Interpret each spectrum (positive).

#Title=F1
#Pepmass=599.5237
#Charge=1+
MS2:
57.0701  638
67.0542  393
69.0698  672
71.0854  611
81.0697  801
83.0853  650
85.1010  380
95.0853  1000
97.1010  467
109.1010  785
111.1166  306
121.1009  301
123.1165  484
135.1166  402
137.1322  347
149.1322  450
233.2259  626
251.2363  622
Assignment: Formula candidates: C36H71O6+ 0.88. The first would be C36H70O6 as [M+H]+. Assuming C36H71O6+: assigned ions: 251.2363 C17H31O+, 233.2259 C17H29+, 149.1322 C11H17+, 137.1322 C10H17+, 135.1166 C10H15+, 123.1165 C9H15+, 121.1009 C9H13+, 111.1166 C8H15+, 109.1010 C8H13+, 97.1010 C7H13+, 95.0853 C7H11+, 85.1010 C6H13+, 83.0853 C6H11+, 81.0697 C6H9+, 71.0854 C5H11+, 69.0698 C5H9+, 67.0542 C5H7+, 57.0701 C4H9+. It comes off at 537 s.

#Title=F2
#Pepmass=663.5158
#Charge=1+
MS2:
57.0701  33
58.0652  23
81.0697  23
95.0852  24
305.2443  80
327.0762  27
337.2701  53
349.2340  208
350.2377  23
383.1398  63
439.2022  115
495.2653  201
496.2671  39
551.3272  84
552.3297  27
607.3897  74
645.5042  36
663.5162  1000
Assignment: Precursor loses H2O to 645.5042. Fragments with one fitting formula: 95.0852 C7H11+, 81.0697 C6H9+, 58.0652 C3H8N+, 57.0701 C4H9+. It comes off at 535 s.

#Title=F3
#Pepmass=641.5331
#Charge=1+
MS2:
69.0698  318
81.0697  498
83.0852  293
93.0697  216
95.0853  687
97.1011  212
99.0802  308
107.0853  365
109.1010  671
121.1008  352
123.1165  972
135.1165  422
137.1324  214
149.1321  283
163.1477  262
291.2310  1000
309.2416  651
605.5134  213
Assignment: Precursor loses 2 H2O to 605.5134. Formula candidates: C38H73O7+ 0.88. The first would be C38H72O7 as [M+H]+. Assuming C38H73O7+: assigned ions: 605.5134 C38H69O5+, 309.2416 C19H33O3+, 291.2310 C19H31O2+, 163.1477 C12H19+, 149.1321 C11H17+, 137.1324 C10H17+, 135.1165 C10H15+, 123.1165 C9H15+, 121.1008 C9H13+, 109.1010 C8H13+, 107.0853 C8H11+, 99.0802 C6H11O+, 97.1011 C7H13+, 95.0853 C7H11+, 93.0697 C7H9+, 83.0852 C6H11+, 81.0697 C6H9+, 69.0698 C5H9+. It comes off at 539 s.

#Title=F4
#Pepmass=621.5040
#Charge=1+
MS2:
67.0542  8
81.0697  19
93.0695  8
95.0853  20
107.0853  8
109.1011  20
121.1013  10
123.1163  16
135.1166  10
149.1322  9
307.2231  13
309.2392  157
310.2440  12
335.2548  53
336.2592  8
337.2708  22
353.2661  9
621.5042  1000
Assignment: Fragments with one fitting formula: 149.1322 C11H17+, 135.1166 C10H15+, 123.1163 C9H15+, 121.1013 C9H13+, 109.1011 C8H13+, 107.0853 C8H11+, 95.0853 C7H11+, 93.0695 C7H9+, 81.0697 C6H9+, 67.0542 C5H7+. It comes off at 537 s.

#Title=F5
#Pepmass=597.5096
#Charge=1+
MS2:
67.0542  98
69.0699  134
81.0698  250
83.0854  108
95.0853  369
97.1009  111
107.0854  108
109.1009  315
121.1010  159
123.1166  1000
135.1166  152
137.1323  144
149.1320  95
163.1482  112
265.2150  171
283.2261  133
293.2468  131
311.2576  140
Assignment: Fragments with one fitting formula: 163.1482 C12H19+, 149.1320 C11H17+, 137.1323 C10H17+, 135.1166 C10H15+, 123.1166 C9H15+, 121.1010 C9H13+, 109.1009 C8H13+, 107.0854 C8H11+, 97.1009 C7H13+, 95.0853 C7H11+, 83.0854 C6H11+, 81.0698 C6H9+, 69.0699 C5H9+, 67.0542 C5H7+. Formula candidates: C35H70N2O3P+ 0.09. It comes off at 540 s.

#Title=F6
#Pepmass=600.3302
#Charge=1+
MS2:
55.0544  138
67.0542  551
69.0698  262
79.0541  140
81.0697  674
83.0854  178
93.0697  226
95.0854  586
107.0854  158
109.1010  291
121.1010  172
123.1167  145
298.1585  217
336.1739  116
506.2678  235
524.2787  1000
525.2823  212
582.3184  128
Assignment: Formula candidates: C37H46NO6+ 0.86. Assuming C37H46NO6+: peaks explained: 582.3184 C37H44NO5+, 524.2787 C34H38NO4+, 506.2678 C34H36NO3+, 336.1739 C25H22N+, 298.1585 C22H20N+, 123.1167 C9H15+, 121.1010 C9H13+, 109.1010 C8H13+, 107.0854 C8H11+, 95.0854 C7H11+, 93.0697 C7H9+, 83.0854 C6H11+, 81.0697 C6H9+, 79.0541 C6H7+, 69.0698 C5H9+, 67.0542 C5H7+, 55.0544 C4H7+. It comes off at 562 s.

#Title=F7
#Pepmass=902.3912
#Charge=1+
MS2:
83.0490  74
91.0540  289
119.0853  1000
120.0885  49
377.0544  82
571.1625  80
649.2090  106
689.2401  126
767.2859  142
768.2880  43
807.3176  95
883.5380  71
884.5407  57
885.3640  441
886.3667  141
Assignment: Best ion formula, uncertain: C53H62NO8P2+. It comes off at 551 s.
Candidates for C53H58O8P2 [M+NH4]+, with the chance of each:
- CC(C)(c1ccccc1)c1ccc(OP2(=O)OCC3(CO2)COP(=O)(Oc2ccc(C(C)(C)c4ccccc4)cc2C(C)(C)c2ccccc2)OC3)c(C(C)(C)c2ccccc2)c1, p=0.46
- other, p=0.54
Peaks:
- 885.3640: C53H59O8P2+
- 807.3176: C47H53O8P2+
- 767.2859: C44H49O8P2+
- 689.2401: C38H43O8P2+
- 649.2090: C35H39O8P2+
- 571.1625: C29H33O8P2+
- 377.0544: C14H19O8P2+
- 119.0853: C9H11+
- 91.0540: C7H7+
- 83.0490: C5H7O+

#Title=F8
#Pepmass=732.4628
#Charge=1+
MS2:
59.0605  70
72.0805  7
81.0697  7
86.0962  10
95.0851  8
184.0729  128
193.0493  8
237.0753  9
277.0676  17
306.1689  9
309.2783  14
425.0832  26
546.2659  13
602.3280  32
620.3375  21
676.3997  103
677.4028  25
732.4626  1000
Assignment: Precursor loses C4H8 to 676.3997. Fragments with one fitting formula: 95.0851 C7H11+, 86.0962 C5H12N+, 81.0697 C6H9+, 72.0805 C4H10N+, 59.0605 C2H7N2+. It comes off at 548 s.

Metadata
Source given for the study: Alternaria
Acquired on: Q Exactive
Time: 3 weeks
Method: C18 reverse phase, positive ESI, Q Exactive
Material: fungal culture extract
Extract: ethyl acetate
Data set: Chemical and Genetic Fungal Diversity
